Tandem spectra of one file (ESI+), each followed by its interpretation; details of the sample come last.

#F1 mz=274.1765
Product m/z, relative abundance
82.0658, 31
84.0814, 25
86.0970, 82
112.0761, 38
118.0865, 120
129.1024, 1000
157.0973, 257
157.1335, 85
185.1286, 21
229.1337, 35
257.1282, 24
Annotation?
[M+H]+ of C12H23N3O4; a weak lead is Gly-Val-Val, CC(C)C(NC(=O)C(NC(=O)CN)C(C)C)C(=O)O or something close to it. Estimated probability 0.61. tR 65 s.
Peaks:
157.1335 = C8H17N2O+ (loss of C4H7NO3)
157.0973 = C7H13N2O2+ (loss of C5H11NO2)
129.1024 = C6H13N2O+ (loss of C6H11NO3)
118.0865 = C5H12NO2+ (loss of C7H12N2O2)
86.0970 = C5H12N+ (loss of C7H12N2O4)
Candidates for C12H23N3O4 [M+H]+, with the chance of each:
Gly-Val-Val, CC(C)C(NC(=O)C(NC(=O)CN)C(C)C)C(=O)O, p=61%
other, p=39%

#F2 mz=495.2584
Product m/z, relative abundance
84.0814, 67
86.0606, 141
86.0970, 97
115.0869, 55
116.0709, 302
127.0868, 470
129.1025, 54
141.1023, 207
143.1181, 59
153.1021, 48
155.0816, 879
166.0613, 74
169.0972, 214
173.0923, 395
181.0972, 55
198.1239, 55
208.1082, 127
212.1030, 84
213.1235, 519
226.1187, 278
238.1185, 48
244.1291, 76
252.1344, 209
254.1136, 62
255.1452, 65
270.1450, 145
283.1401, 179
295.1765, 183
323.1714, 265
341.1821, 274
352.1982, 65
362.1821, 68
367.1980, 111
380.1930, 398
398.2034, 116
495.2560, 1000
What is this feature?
Best ion formula, uncertain: C22H35N6O7+. Estimated probability 0.57. tR 66 s.
Peaks:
495.2560 = precursor
398.2034 = C17H28N5O6+ (loss of C5H7NO)
380.1930 = C17H26N5O5+ (loss of C5H9NO2)
367.1980 = C17H27N4O5+ (loss of C5H8N2O2)
362.1821 = C17H24N5O4+ (loss of C5H11NO3)
352.1982 = C16H26N5O4+ (loss of C6H9NO3)
341.1821 = C15H25N4O5+ (loss of C7H10N2O2)
323.1714 = C15H23N4O4+ (loss of C7H12N2O3)
283.1401 = C12H19N4O4+
270.1450 = C12H20N3O4+
254.1136 = C11H16N3O4+
252.1344 = C12H18N3O3+
244.1291 = C10H18N3O4+
238.1185 = C11H16N3O3+
226.1187 = C10H16N3O3+
213.1235 = C10H17N2O3+
212.1030 = C9H14N3O3+
208.1082 = C10H14N3O2+
198.1239 = C9H16N3O2+
181.0972 = C9H13N2O2+
173.0923 = C7H13N2O3+
169.0972 = C8H13N2O2+
166.0613 = C7H8N3O2+
155.0816 = C7H11N2O2+
153.1021 = C8H13N2O+
143.1181 = C7H15N2O+
141.1023 = C7H13N2O+
129.1025 = C6H13N2O+
127.0868 = C6H11N2O+
116.0709 = C5H10NO2+
115.0869 = C5H11N2O+
86.0970 = C5H12N+
86.0606 = C4H8NO+
84.0814 = C5H10N+
Candidates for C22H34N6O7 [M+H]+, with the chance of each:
CC(NC(=O)C1CCCN1C(=O)CNC(=O)C1CCCN1)C(=O)NCC(=O)N1CCCC1C(=O)O, p=31%
CC(NC(=O)C1CCCN1C(=O)CN)C(=O)NCC(=O)N1CCCC1C(=O)N1CCCC1C(=O)O, p=3%
other, p=66%

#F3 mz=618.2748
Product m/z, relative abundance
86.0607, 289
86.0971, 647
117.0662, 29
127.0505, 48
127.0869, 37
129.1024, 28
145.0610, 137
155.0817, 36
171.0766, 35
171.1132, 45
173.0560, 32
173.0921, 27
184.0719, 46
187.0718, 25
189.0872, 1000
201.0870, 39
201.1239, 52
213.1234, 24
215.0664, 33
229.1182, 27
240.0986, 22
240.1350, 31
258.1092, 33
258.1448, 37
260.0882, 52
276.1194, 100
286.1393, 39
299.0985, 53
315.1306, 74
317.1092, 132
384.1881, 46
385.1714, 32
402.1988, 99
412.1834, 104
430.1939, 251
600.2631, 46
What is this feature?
Best ion formula, uncertain: C24H40N7O12+. Another ion of the same compound would help confirm this. Estimated probability 0.52. tR 55 s.
Peaks:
600.2631 = C24H38N7O11+ (loss of H2O)
201.1239 = C9H17N2O3+
189.0872 = C7H13N2O4+
184.0719 = C7H10N3O3+
171.1132 = C8H15N2O2+
145.0610 = C5H9N2O3+
127.0505 = C5H7N2O2+
86.0971 = C5H12N+
86.0607 = C4H8NO+

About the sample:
Source: Alteromonas
Acquired on: Q Exactive
Genotype: wild type
Medium: iron-free medium
Extract: PPL SPE, acidified to pH 2
Study: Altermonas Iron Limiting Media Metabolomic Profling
